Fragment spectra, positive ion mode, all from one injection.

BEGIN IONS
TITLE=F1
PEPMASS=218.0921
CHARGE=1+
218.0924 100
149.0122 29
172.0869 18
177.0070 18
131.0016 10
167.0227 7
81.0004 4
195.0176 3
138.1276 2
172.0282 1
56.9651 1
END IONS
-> Losses from the precursor: CH2O2 to 172.0869. Low-mass fragments fit 172.0869 C10H10N3+, 138.1276 C9H16N+. No confident formula. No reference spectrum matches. RT = 2.8 min

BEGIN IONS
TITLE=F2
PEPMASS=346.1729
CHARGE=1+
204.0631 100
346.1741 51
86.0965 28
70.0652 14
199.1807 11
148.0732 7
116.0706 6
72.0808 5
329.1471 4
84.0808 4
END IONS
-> Low-mass fragments fit 116.0706 C5H10NO2+, 86.0965 C5H12N+, 70.0652 C4H8N+. Commonly read as 86.0965 (leucine or isoleucine immonium), though other structures fit. No confident formula. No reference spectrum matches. RT = 2.8 min

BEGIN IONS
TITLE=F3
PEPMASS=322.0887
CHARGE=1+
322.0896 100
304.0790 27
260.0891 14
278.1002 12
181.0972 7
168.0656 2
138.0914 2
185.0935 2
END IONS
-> Losses from the precursor: H2O to 304.0790, CO2 to 278.1002. Likely formula C13H17NO7 ([M+Na]+, ion C13H17NNaO7+). RT = 2.8 min

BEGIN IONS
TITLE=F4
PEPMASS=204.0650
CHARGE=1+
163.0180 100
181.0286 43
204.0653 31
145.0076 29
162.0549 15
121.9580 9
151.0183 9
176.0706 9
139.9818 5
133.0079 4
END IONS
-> Probably not a sample metabolite as such: calcium adduct ion, CaC6H13N4Na+. RT = 2.9 min

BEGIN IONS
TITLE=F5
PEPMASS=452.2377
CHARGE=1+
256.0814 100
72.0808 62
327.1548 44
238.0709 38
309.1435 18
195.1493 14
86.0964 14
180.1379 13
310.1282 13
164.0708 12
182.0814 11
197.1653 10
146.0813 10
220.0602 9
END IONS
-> Tentative composition C22H34N3O7+. RT = 3.0 min

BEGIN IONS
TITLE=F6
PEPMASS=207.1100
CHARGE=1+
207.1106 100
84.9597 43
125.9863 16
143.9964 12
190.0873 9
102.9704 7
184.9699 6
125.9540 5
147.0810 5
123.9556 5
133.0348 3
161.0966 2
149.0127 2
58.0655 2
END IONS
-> The ion is C9H16N2NaO2+. This ion alone may not settle the call. RT = 3.0 min

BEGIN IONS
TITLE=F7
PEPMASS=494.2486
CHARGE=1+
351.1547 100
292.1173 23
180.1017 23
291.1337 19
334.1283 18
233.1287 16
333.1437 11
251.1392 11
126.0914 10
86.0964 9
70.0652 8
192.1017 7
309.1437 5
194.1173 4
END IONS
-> Tentative composition C24H36N3O8+. RT = 3.1 min

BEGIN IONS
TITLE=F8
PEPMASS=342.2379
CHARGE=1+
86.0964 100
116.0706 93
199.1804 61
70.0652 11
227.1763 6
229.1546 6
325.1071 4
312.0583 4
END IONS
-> [M+H]+ of C17H31N3O4; a weak lead is Ile-Ile-Pro, CCC(C)C(N)C(=O)NC(C(=O)N1CCCC1C(=O)O)C(C)CC or something close to it. RT = 3.1 min.
Possible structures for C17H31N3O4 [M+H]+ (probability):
  Ile-Ile-Pro, CCC(C)C(N)C(=O)NC(C(=O)N1CCCC1C(=O)O)C(C)CC 0.25
  Ile-Leu-Pro, CCC(C)C(N)C(=O)NC(CC(C)C)C(=O)N1CCCC1C(=O)O 0.08
  Leu-Ile-Pro, CCC(C)C(NC(=O)C(N)CC(C)C)C(=O)N1CCCC1C(=O)O 0.05
  Leu-Leu-Pro, CC(C)CC(N)C(=O)NC(CC(C)C)C(=O)N1CCCC1C(=O)O 0.05
  none of these 0.57

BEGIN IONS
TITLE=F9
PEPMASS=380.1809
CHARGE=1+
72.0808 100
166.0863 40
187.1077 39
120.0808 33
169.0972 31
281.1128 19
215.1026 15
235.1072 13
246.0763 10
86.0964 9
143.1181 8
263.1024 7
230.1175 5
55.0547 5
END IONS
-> [M+H]+ of C18H25N3O6; a weak lead is Val-Asp-Phe, CC(C)C(N)C(=O)NC(CC(=O)O)C(=O)NC(Cc1ccccc1)C(=O)O or something close to it. Likely class: Polypeptides. RT = 3.1 min.
Possible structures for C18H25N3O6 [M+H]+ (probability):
  Val-Asp-Phe, CC(C)C(N)C(=O)NC(CC(=O)O)C(=O)NC(Cc1ccccc1)C(=O)O 0.58
  none of these 0.42

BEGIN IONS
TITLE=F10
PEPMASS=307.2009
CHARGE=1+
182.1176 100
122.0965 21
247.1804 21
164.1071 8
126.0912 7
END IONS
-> Losses from the precursor: C2H4O2 to 247.1804. Tentative composition C17H27N2O3+. RT = 3.2 min

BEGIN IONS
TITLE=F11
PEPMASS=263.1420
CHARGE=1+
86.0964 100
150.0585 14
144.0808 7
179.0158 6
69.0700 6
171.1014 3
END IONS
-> Likely formula C11H22N2O3S ([M+H]+, ion C11H23N2O3S+). RT = 3.2 min.
Possible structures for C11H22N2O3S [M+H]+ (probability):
  Leu-met, CSCCC(NC(=O)C(N)CC(C)C)C(=O)O 0.17
  H-Ile-Met-OH, CCC(C)C(N)C(=O)NC(CCSC)C(=O)O 0.07
  none of these 0.76

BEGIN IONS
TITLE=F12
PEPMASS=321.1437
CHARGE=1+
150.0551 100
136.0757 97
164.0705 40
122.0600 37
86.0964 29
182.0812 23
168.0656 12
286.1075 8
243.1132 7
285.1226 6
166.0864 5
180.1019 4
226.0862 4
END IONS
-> Tentative composition C16H21N2O5+. This scan alone may not settle the call. RT = 3.2 min

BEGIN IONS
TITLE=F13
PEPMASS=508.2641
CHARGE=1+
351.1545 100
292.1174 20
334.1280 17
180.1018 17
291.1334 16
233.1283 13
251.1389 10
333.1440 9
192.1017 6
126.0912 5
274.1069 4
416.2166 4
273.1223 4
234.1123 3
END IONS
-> Low-mass fragments fit 126.0912 C7H12NO+. Tentative formulas, best first: C25H38N3O8+ (score 0.17, explains 100%). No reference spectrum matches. RT = 3.2 min

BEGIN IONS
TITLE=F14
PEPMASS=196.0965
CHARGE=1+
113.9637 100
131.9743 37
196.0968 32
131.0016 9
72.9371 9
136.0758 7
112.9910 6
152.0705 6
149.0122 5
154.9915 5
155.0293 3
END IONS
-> Low-mass fragments fit 152.0705 C8H10NO2+, 136.0758 C8H10NO+. No confident formula. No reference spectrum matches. RT = 3.3 min

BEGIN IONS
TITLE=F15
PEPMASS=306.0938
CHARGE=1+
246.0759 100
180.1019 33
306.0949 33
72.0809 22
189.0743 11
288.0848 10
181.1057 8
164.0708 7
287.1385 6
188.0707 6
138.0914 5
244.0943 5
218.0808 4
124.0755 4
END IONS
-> Low-mass fragments fit 138.0914 C8H12NO+, 72.0809 C4H10N+. Tentative formulas, best first: C13H17NNaO6+ (score 0.27, explains 69%). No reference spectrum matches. RT = 3.4 min

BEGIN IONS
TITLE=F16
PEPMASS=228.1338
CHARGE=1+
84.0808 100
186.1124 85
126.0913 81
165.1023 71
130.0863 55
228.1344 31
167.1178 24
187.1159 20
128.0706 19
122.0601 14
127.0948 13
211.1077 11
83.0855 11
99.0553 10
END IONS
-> Losses from the precursor: NH3 to 211.1077. Likely formula C10H17N3O3 ([M+H]+, ion C10H18N3O3+). RT = 3.5 min.
Possible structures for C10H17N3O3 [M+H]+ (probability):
  2-amino-6-(2-aminobut-3-ynoylamino)hexanoic acid, C#CC(N)C(=O)NCCCCC(N)C(=O)O 0.18
  none of these 0.82

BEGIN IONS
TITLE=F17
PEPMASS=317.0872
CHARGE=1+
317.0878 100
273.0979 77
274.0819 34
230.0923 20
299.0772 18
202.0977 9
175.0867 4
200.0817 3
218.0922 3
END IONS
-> Losses from the precursor: H2O to 299.0772, HNCO to 274.0819, CO2 to 273.0979. Likely formula C14H12N4O5 ([M+H]+, ion C14H13N4O5+). RT = 3.5 min.
Possible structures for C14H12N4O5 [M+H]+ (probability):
  Cn1c(=O)n(C)c2cc(-n3cc(C(=O)O)c(=O)[nH]c3=O)ccc21 0.10
  none of these 0.90

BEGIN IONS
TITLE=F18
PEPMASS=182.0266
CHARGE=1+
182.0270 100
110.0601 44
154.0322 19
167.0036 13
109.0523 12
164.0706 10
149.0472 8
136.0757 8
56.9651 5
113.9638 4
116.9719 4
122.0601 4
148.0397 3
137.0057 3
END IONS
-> Losses from the precursor: CO to 154.0322. Tentative composition C8H8NO2S+. RT = 3.5 min.
Possible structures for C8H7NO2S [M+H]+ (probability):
  2(3H)-Benzothiazolone, 6-hydroxy-3-methyl-, Cn1c(=O)sc2cc(O)ccc21 0.07
  6-Methoxy-2(3H)-benzothiazolone, COc1ccc2[nH]c(=O)sc2c1 0.04
  none of these 0.89

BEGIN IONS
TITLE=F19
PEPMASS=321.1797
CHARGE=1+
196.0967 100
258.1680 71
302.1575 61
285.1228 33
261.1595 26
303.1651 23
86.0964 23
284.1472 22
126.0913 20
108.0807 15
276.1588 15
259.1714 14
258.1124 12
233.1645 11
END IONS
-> Losses from the precursor: CH3NO to 276.1588, C2H4O2 to 261.1595. Likely formula C17H24N2O4 ([M+H]+, ion C17H25N2O4+). RT = 3.7 min

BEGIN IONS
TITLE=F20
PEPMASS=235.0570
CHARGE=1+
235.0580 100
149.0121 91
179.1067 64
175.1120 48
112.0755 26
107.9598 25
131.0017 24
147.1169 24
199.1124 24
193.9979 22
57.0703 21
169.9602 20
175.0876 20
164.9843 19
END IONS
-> Low-mass fragments fit 57.0703 C4H9+. No confident formula. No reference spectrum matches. RT = 3.7 min

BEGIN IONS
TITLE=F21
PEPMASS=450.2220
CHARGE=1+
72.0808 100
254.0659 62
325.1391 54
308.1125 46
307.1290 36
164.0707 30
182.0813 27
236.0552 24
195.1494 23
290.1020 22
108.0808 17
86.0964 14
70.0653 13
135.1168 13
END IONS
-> Likely formula C22H31N3O7 ([M+H]+, ion C22H32N3O7+). RT = 3.7 min

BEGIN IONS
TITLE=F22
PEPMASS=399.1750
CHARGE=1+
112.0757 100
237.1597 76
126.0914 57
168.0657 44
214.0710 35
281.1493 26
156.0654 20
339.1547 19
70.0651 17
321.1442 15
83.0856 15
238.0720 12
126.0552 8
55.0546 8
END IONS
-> Losses from the precursor: C2H4O2 to 339.1547. Low-mass fragments fit 168.0657 C8H10NO3+, 126.0914 C7H12NO+, 112.0757 C6H10NO+. Tentative formulas, best first: C18H27N2O8+ (score 0.69, explains 94%). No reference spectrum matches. RT = 3.8 min

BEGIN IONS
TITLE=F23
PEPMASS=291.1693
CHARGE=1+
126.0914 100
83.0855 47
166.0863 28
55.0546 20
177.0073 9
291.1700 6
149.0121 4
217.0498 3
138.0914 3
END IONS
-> Tentative composition C16H23N2O3+. RT = 3.8 min

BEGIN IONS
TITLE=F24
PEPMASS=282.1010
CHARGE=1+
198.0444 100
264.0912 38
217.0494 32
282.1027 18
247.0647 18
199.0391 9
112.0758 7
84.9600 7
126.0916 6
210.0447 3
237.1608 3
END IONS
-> Losses from the precursor: H2O to 264.0912, H2O + NH3 to 247.0647. Tentative composition C11H16N5O2S+. RT = 3.8 min

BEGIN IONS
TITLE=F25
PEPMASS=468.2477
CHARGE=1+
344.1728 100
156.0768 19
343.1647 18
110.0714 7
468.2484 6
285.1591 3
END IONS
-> Low-mass fragments fit 156.0768 C6H10N3O2+, 110.0714 C5H8N3+. Tentative formulas, best first: C26H34N3O5+ (score 0.83, explains 95%). If right, neutral C26H33N3O5, [M+H]+. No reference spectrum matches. RT = 3.9 min

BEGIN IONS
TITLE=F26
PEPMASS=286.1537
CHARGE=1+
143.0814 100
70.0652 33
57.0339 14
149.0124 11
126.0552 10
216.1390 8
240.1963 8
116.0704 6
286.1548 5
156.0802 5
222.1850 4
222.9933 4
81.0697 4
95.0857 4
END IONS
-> Low-mass fragments fit 143.0814 C6H11N2O2+, 70.0652 C4H8N+, 57.0339 C3H5O+. Commonly read as 70.0652 (proline immonium), though other structures fit. Tentative formulas, best first: C16H20N3O2+ (score 0.75, explains 67%). If right, neutral C16H19N3O2, [M+H]+. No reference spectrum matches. RT = 4.0 min

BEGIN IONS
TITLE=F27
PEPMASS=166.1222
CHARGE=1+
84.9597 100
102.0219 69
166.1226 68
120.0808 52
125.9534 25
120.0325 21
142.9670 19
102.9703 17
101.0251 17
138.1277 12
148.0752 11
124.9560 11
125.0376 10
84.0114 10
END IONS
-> Losses from the precursor: CO to 138.1277, C2H6O to 120.0808. The ion is C10H16NO+. Possibly formed in the source. Some main peaks are unassigned, so the spectrum may be mixed. RT = 4.0 min

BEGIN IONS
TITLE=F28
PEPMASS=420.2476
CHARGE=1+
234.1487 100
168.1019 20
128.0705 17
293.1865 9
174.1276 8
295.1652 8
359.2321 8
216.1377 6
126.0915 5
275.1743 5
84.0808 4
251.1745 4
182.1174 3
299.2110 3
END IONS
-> Tentative composition C22H34N3O5+. RT = 4.0 min

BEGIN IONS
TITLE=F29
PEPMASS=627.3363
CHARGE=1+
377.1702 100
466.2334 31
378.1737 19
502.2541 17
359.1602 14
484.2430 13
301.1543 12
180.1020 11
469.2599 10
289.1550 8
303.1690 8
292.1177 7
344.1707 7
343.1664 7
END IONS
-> Likely formula C33H46N4O8 ([M+H]+, ion C33H47N4O8+). RT = 4.1 min

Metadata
Organism or sample type: Hyaena hyaena
Mass spectrometer: Q Exactive
Preparation in this study: Feces (10% w/v in anaerobic PBS-glycerol) extracted overnight in 50% methanol; foods given in vitro pepsin/pancreatin digestion. Acquity UPLC I-Class coupled to Q Exactive Orbitrap, DDA.
This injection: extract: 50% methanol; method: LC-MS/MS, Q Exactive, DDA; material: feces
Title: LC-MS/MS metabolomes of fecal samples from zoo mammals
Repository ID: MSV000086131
